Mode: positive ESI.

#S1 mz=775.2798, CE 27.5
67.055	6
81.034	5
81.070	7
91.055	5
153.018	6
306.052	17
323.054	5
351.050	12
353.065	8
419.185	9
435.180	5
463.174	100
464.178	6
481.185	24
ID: Best ion formula, uncertain: C38H47O17+. Estimated probability 0.76.
Fragment ions: 481.185 = C27H29O8+; 463.174 = C27H27O7+; 435.180 = C26H27O6+; 419.185 = C26H27O5+; 353.065 = C19H13O7+; 351.050 = C19H11O7+; 323.054 = C18H11O6+; 306.052 = C18H10O5+•; 153.018 = C7H5O4+; 91.055 = C7H7+; 81.070 = C6H9+; 81.034 = C5H5O+; 67.055 = C5H7+

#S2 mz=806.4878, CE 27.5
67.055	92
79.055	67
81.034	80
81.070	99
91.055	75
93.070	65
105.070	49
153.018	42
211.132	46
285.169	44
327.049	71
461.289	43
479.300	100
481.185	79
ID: Fragments with one fitting formula: 105.070 C8H9+, 93.070 C7H9+, 91.055 C7H7+, 81.070 C6H9+, 81.034 C5H5O+, 79.055 C6H7+, 67.055 C5H7+. Often a marker: 91.055 (benzyl or tropylium); isomers are possible.

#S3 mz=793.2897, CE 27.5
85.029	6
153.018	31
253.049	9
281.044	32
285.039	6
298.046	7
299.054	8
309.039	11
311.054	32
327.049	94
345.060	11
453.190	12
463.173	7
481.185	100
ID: Best ion formula, uncertain: C38H49O18+. Estimated probability 0.63.
Fragment ions: 481.185 = C27H29O8+; 453.190 = C26H29O7+; 345.060 = C17H13O8+; 327.049 = C17H11O7+; 311.054 = C17H11O6+; 309.039 = C17H9O6+; 299.054 = C16H11O6+; 285.039 = C15H9O6+; 281.044 = C16H9O5+; 253.049 = C15H9O4+; 153.018 = C7H5O4+; 85.029 = C4H5O2+

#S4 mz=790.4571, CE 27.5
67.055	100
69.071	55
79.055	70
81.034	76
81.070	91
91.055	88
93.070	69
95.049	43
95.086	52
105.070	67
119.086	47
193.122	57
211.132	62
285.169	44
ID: Fragments with one fitting formula: 119.086 C9H11+, 105.070 C8H9+, 95.086 C7H11+, 95.049 C6H7O+, 93.070 C7H9+, 91.055 C7H7+, 81.070 C6H9+, 81.034 C5H5O+, 79.055 C6H7+, 69.071 C5H9+, 67.055 C5H7+. Often a marker: 91.055 (benzyl or tropylium); isomers are possible. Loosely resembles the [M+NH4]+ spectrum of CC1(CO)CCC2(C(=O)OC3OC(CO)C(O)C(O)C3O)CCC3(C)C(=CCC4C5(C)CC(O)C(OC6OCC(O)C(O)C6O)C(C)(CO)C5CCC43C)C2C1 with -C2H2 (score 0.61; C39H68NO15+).

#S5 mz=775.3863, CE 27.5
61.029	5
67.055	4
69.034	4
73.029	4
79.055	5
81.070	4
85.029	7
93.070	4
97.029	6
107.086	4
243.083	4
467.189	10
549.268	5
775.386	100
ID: Fragments with one fitting formula: 107.086 C8H11+, 97.029 C5H5O2+, 93.070 C7H9+, 85.029 C4H5O2+, 81.070 C6H9+, 79.055 C6H7+, 73.029 C3H5O2+, 69.034 C4H5O+.

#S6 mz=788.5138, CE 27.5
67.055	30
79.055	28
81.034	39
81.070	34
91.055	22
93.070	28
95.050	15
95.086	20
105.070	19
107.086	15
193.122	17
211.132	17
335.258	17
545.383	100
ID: Fragments with one fitting formula: 107.086 C8H11+, 105.070 C8H9+, 95.086 C7H11+, 95.050 C6H7O+, 93.070 C7H9+, 91.055 C7H7+, 81.070 C6H9+, 81.034 C5H5O+, 79.055 C6H7+, 67.055 C5H7+. Often a marker: 91.055 (benzyl or tropylium); isomers are possible.

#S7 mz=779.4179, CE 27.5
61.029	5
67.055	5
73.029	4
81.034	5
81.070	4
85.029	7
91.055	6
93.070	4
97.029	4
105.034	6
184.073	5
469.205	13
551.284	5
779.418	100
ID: Fragments with one fitting formula: 97.029 C5H5O2+, 93.070 C7H9+, 91.055 C7H7+, 85.029 C4H5O2+, 81.070 C6H9+, 81.034 C5H5O+, 73.029 C3H5O2+, 67.055 C5H7+. Often a marker: 91.055 (benzyl or tropylium); isomers are possible.

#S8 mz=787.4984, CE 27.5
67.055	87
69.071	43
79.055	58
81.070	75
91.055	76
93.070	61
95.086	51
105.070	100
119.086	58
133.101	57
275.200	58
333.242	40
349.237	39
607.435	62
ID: Losses from the precursor: C6H12O6 to 607.435. Fragments with one fitting formula: 133.101 C10H13+, 119.086 C9H11+, 105.070 C8H9+, 95.086 C7H11+, 93.070 C7H9+, 91.055 C7H7+, 81.070 C6H9+, 79.055 C6H7+, 69.071 C5H9+, 67.055 C5H7+. Often a marker: 91.055 (benzyl or tropylium); isomers are possible.

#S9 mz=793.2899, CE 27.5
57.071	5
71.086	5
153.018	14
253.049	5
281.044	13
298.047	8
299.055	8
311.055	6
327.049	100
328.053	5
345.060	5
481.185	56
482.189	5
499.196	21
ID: Best ion formula, uncertain: C38H49O18+. Estimated probability 0.63.
Fragment ions: 499.196 = C27H31O9+; 481.185 = C27H29O8+; 345.060 = C17H13O8+; 327.049 = C17H11O7+; 311.055 = C17H11O6+; 299.055 = C16H11O6+; 281.044 = C16H9O5+; 253.049 = C15H9O4+; 153.018 = C7H5O4+; 71.086 = C5H11+; 57.071 = C4H9+

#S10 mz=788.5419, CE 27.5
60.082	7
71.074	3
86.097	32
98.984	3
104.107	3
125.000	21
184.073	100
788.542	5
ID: Probably PS 36:2, C42H78NO10P, as [M+H]+. Estimated probability 0.83.
Fragment ions: 788.542 = C42H79NO10P+ precursor; 184.073 = C5H15NO4P+; 125.000 = C2H6O4P+; 86.097 = C5H12N+; 60.082 = C3H10N+

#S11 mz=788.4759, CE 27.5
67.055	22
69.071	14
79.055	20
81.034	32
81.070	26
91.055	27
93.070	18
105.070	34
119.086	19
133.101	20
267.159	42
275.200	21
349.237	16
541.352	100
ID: Fragments with one fitting formula: 133.101 C10H13+, 119.086 C9H11+, 105.070 C8H9+, 93.070 C7H9+, 91.055 C7H7+, 81.070 C6H9+, 81.034 C5H5O+, 79.055 C6H7+, 69.071 C5H9+, 67.055 C5H7+. Often a marker: 91.055 (benzyl or tropylium); isomers are possible.

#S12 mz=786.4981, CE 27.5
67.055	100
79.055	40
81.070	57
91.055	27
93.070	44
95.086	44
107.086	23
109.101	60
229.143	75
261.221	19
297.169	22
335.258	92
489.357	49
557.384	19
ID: Best ion formula, uncertain: C41H72NO13+. Estimated probability 0.56.
Fragment ions: 489.357 = C30H49O5+; 335.258 = C21H35O3+; 297.169 = C16H25O5+; 261.221 = C18H29O+; 229.143 = C12H21O4+; 109.101 = C8H13+; 107.086 = C8H11+; 95.086 = C7H11+; 93.070 = C7H9+; 91.055 = C7H7+; 81.070 = C6H9+; 79.055 = C6H7+; 67.055 = C5H7+

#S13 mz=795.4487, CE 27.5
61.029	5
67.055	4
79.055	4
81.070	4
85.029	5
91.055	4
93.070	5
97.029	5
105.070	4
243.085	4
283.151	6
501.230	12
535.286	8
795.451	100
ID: Best ion formula, uncertain: C40H68NaO14+. Estimated probability 0.59.
Fragment ions: 795.451 = C40H68NaO14+ precursor; 535.286 = C27H44NaO9+; 501.230 = C22H38NaO11+; 283.151 = C13H24NaO5+; 243.085 = C9H16NaO6+; 105.070 = C8H9+; 97.029 = C5H5O2+; 93.070 = C7H9+; 91.055 = C7H7+; 85.029 = C4H5O2+; 81.070 = C6H9+; 79.055 = C6H7+; 67.055 = C5H7+; 61.029 = C2H5O2+

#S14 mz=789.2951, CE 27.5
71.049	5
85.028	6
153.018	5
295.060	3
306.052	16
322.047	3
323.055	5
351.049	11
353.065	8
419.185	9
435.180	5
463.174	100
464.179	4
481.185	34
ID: Fragments with one fitting formula: 85.028 C4H5O2+, 71.049 C4H7O+.

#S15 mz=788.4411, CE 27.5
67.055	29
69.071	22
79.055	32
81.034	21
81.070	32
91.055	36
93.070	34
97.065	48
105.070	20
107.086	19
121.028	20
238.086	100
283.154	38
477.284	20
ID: Fragments with one fitting formula: 107.086 C8H11+, 105.070 C8H9+, 97.065 C6H9O+, 93.070 C7H9+, 91.055 C7H7+, 81.070 C6H9+, 81.034 C5H5O+, 79.055 C6H7+, 69.071 C5H9+, 67.055 C5H7+. Often a marker: 91.055 (benzyl or tropylium); isomers are possible.

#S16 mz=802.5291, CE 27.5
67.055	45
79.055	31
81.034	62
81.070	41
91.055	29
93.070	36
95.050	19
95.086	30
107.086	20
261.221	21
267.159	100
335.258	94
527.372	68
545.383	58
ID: Fragments with one fitting formula: 107.086 C8H11+, 95.086 C7H11+, 95.050 C6H7O+, 93.070 C7H9+, 91.055 C7H7+, 81.070 C6H9+, 81.034 C5H5O+, 79.055 C6H7+, 67.055 C5H7+. Often a marker: 91.055 (benzyl or tropylium); isomers are possible.

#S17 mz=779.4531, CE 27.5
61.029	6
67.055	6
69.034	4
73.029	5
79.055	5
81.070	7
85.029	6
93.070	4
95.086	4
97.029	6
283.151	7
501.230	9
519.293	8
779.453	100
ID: Fragments with one fitting formula: 97.029 C5H5O2+, 95.086 C7H11+, 93.070 C7H9+, 85.029 C4H5O2+, 81.070 C6H9+, 79.055 C6H7+, 73.029 C3H5O2+, 69.034 C4H5O+, 67.055 C5H7+, 61.029 C2H5O2+.

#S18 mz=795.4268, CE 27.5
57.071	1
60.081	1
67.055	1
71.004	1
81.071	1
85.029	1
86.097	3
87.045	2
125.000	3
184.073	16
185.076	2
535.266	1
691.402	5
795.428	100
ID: Fragments with one fitting formula: 87.045 C4H7O2+, 86.097 C5H12N+, 85.029 C4H5O2+, 81.071 C6H9+, 67.055 C5H7+.

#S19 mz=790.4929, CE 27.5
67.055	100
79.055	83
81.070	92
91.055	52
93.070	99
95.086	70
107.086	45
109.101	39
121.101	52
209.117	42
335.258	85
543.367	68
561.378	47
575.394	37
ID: Fragments with one fitting formula: 121.101 C9H13+, 109.101 C8H13+, 107.086 C8H11+, 95.086 C7H11+, 93.070 C7H9+, 91.055 C7H7+, 81.070 C6H9+, 79.055 C6H7+, 67.055 C5H7+. Often a marker: 91.055 (benzyl or tropylium); isomers are possible. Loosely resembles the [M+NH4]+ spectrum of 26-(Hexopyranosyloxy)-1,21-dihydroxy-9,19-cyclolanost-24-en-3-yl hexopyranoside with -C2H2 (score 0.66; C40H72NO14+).

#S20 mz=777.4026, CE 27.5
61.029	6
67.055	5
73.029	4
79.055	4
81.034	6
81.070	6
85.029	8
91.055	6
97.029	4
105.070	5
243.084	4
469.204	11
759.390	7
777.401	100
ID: Fragments with one fitting formula: 105.070 C8H9+, 97.029 C5H5O2+, 91.055 C7H7+, 85.029 C4H5O2+, 81.070 C6H9+, 81.034 C5H5O+, 79.055 C6H7+, 73.029 C3H5O2+, 67.055 C5H7+, 61.029 C2H5O2+. Often a marker: 91.055 (benzyl or tropylium); isomers are possible.

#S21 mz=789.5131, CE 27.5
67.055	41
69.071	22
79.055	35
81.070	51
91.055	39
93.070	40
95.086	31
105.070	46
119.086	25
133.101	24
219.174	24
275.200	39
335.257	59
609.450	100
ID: Losses from the precursor: C6H12O6 to 609.450. Fragments with one fitting formula: 133.101 C10H13+, 119.086 C9H11+, 105.070 C8H9+, 95.086 C7H11+, 93.070 C7H9+, 91.055 C7H7+, 81.070 C6H9+, 79.055 C6H7+, 69.071 C5H9+, 67.055 C5H7+. Often a marker: 91.055 (benzyl or tropylium); isomers are possible.

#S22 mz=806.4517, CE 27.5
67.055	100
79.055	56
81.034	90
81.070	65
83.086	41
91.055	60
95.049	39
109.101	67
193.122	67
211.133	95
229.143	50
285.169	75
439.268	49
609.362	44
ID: Best ion formula, uncertain: C39H68NO16+. Estimated probability 0.77.
Fragment ions: 609.362 = C33H53O10+ (loss of C6H15NO6); 439.268 = C24H39O7+; 285.169 = C15H25O5+; 229.143 = C12H21O4+; 211.133 = C12H19O3+; 193.122 = C12H17O2+; 109.101 = C8H13+; 95.049 = C6H7O+; 91.055 = C7H7+; 83.086 = C6H11+; 81.070 = C6H9+; 81.034 = C5H5O+; 79.055 = C6H7+; 67.055 = C5H7+

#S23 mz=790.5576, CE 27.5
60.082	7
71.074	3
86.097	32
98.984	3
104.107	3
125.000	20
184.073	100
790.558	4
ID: A weak lead: PC 34:2;O2, C42H80NO10P, [M+H]+. Estimated probability 0.64.
Fragment ions: 790.558 = C42H81NO10P+ precursor; 184.073 = C5H15NO4P+; 125.000 = C2H6O4P+; 86.097 = C5H12N+; 60.082 = C3H10N+

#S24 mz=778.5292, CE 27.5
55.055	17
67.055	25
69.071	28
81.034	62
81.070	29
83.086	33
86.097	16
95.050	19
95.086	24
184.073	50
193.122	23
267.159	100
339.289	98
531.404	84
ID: Fragments with one fitting formula: 95.086 C7H11+, 95.050 C6H7O+, 86.097 C5H12N+, 83.086 C6H11+, 81.070 C6H9+, 81.034 C5H5O+, 69.071 C5H9+, 67.055 C5H7+.

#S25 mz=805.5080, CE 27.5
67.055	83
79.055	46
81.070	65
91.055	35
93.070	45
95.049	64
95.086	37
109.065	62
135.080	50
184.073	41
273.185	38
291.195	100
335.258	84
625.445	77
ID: Losses from the precursor: C6H12O6 to 625.445. Fragments with one fitting formula: 135.080 C9H11O+, 109.065 C7H9O+, 95.086 C7H11+, 95.049 C6H7O+, 93.070 C7H9+, 91.055 C7H7+, 81.070 C6H9+, 79.055 C6H7+, 67.055 C5H7+. Often a marker: 91.055 (benzyl or tropylium); isomers are possible.

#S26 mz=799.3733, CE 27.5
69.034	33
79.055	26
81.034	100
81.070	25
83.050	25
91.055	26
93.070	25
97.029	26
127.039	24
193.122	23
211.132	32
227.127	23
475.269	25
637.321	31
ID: Losses from the precursor: C6H10O5 to 637.321, C12H20O10 to 475.269. Fragments with one fitting formula: 127.039 C6H7O3+, 97.029 C5H5O2+, 93.070 C7H9+, 91.055 C7H7+, 83.050 C5H7O+, 81.070 C6H9+, 81.034 C5H5O+, 79.055 C6H7+, 69.034 C4H5O+. Often a marker: 91.055 (benzyl or tropylium); isomers are possible.

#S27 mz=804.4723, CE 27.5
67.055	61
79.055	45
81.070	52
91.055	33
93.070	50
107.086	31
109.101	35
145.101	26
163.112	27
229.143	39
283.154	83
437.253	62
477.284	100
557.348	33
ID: Fragments with one fitting formula: 163.112 C11H15O+, 145.101 C11H13+, 109.101 C8H13+, 107.086 C8H11+, 93.070 C7H9+, 91.055 C7H7+, 81.070 C6H9+, 79.055 C6H7+, 67.055 C5H7+. Often a marker: 91.055 (benzyl or tropylium); isomers are possible.

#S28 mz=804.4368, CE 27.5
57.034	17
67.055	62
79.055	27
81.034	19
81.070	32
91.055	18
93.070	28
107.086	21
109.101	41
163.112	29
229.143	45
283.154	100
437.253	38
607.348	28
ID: Best ion formula, uncertain: C39H66NO16+. Estimated probability 0.59.
Fragment ions: 607.348 = C33H51O10+ (loss of C6H15NO6); 437.253 = C24H37O7+; 283.154 = C15H23O5+; 229.143 = C12H21O4+; 163.112 = C11H15O+; 109.101 = C8H13+; 107.086 = C8H11+; 93.070 = C7H9+; 91.055 = C7H7+; 81.070 = C6H9+; 81.034 = C5H5O+; 79.055 = C6H7+; 67.055 = C5H7+; 57.034 = C3H5O+

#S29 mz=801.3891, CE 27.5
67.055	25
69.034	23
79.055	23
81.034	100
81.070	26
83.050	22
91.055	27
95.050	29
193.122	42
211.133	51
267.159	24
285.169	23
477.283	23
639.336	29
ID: Best ion formula, uncertain: C39H61O17+. Estimated probability 0.81.
Fragment ions: 639.336 = C33H51O12+ (loss of C6H10O5); 477.283 = C27H41O7+; 285.169 = C15H25O5+; 267.159 = C15H23O4+; 211.133 = C12H19O3+; 193.122 = C12H17O2+; 95.050 = C6H7O+; 91.055 = C7H7+; 83.050 = C5H7O+; 81.070 = C6H9+; 81.034 = C5H5O+; 79.055 = C6H7+; 69.034 = C4H5O+; 67.055 = C5H7+

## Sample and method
Species named by the depositors: Houttuynia cordata
MS platform: Q Exactive
Title: Reference metabolome of Houttuynia cordata, several tissues, redundant spectra removed
